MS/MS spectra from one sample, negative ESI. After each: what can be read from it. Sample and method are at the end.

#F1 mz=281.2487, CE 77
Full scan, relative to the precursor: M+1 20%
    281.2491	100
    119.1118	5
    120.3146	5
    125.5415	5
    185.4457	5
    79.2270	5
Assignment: Ion formula C18H33O2-; adduct and structure open. A better scan would help confirm this. RT 1.1 min.

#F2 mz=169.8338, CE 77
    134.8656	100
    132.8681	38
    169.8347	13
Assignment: Reads as inorganic or metal-containing ion. Confidence 0.65. RT 1.2 min.

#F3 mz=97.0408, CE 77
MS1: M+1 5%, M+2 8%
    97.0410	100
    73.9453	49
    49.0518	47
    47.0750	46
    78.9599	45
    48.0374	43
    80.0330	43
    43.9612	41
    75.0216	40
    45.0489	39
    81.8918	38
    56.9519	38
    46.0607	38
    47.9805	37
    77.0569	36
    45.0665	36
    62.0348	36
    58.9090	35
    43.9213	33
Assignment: Best ion formula, uncertain: C4H5N2O-. A better scan would help confirm this. Some main peaks are unassigned, so the spectrum may be mixed. RT 1.1 min.

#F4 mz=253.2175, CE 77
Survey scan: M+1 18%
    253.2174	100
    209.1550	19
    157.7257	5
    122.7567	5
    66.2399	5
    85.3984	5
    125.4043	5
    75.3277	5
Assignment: Ion formula C16H29O2-; adduct and structure open. A better scan would help confirm this. RT 1.2 min.

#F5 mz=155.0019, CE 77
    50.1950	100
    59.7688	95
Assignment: Best ion formula, uncertain: C3H7O5S-. A better scan would help confirm this. RT 1.1 min.

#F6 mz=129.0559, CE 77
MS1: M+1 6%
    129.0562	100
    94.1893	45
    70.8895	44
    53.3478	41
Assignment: Ion formula C6H9O3-; adduct and structure open. A better scan would help confirm this. RT 1.1 min.

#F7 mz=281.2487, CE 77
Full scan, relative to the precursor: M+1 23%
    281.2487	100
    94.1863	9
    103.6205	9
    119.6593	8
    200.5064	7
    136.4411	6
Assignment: Ion formula C18H33O2-; adduct and structure open. A better scan would help confirm this. RT 1.2 min.

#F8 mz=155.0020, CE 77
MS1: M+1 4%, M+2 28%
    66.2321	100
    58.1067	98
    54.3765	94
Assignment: Best ion formula, uncertain: C3H7O5S-. A better scan would help confirm this. Some main peaks are unassigned, so the spectrum may be mixed. RT 1.1 min.

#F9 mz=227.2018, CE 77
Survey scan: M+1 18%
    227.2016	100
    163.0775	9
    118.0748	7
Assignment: Ion formula C14H27O2-; adduct and structure open. A better scan would help confirm this. RT 1.1 min.

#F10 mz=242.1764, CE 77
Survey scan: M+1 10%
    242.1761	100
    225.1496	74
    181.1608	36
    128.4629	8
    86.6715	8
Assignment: Ion C13H24NO3-, likely [M-H]- of C13H25NO3; structure open. Confidence 0.99. RT 1.2 min.
Peak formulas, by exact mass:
  m/z 181.1608 C12H21O- loss of CH3NO2
  m/z 225.1496 C13H21O3- loss of NH3
  m/z 242.1761 precursor
Candidates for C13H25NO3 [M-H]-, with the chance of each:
  13-amino-13-oxotridecanoic acid, NC(=O)CCCCCCCCCCCC(=O)O (in silico) (0.17)
  something else (0.83)

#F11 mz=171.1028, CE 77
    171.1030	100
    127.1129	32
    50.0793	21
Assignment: Ion formula C9H15O3-; adduct and structure open. A better scan would help confirm this. Confidence 0.97. The spectrum may be mixed. RT 1.1 min.
Peak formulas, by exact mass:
  m/z 127.1129 C8H15O- loss of CO2
  m/z 171.1030 precursor
Candidates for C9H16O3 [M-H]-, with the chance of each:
  CC(C)CCCC(C=O)C(=O)O (in silico) (0.07)
  2,5-dimethyl-7-oxoheptanoic acid, CC(CC=O)CCC(C)C(=O)O (0.06)
  something else (0.87)

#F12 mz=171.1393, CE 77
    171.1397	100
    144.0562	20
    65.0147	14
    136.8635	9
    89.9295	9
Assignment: Ion formula C10H19O2-; adduct and structure open. The spectrum may be mixed. RT 1.2 min.

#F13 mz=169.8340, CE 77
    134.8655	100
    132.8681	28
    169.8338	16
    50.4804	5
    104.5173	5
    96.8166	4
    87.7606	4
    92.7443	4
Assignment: Reads as inorganic or metal-containing ion. A better scan would help confirm this. Confidence 0.78. RT 1.1 min.

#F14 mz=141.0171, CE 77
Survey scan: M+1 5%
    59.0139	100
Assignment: Ion formula C4H6NaO4-; adduct and structure open. Another ion of the same compound would help confirm this. Confidence 0.93. RT 1.2 min.
Peak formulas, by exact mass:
  m/z 59.0139 C2H3O2- loss of C2H3NaO2

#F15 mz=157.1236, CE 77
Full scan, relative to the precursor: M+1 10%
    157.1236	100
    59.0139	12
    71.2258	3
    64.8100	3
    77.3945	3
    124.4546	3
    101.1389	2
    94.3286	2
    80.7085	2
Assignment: Ion formula C9H17O2-; adduct and structure open. A better scan would help confirm this. RT 1.1 min.

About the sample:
Organism: Escherichia coli
Acquired on: Thermo Orbitrap Exploris 240
Time: 0 h
Treatment: untreated growth control
Strain: clinical isolate
Material: bacterial cell pellet
Dataset: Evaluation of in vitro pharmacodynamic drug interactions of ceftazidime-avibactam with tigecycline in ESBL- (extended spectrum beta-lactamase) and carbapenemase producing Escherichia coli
